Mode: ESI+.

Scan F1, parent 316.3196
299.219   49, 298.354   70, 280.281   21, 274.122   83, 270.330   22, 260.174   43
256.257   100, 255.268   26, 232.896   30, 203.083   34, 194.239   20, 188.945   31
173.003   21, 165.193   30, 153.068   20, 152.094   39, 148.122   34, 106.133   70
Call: Tentative composition C19H42NO2+. RT = 5042 s

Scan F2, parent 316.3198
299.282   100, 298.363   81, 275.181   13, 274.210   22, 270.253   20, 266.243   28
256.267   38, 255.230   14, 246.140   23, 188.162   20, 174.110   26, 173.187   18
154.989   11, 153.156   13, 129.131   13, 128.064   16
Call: The ion is C19H42NO2+. Some main peaks are unassigned, so the spectrum may be mixed. RT = 4976 s

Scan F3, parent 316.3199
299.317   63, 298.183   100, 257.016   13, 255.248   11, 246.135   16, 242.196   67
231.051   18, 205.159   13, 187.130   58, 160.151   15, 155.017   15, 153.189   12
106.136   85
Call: Tentative composition C19H42NO2+. RT = 5106 s

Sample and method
Organism: Homo sapiens
Instrument: LTQ Orbitrap Velos
Study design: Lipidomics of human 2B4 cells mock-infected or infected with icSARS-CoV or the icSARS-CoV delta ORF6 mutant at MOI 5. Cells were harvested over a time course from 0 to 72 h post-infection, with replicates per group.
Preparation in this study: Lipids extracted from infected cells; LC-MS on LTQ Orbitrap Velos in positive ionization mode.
Strain: 2B4
Dose: MOI 5
Material: cells
Treatment: mock infection
Method: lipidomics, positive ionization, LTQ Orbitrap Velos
Time: 12 h post-infection
Dataset: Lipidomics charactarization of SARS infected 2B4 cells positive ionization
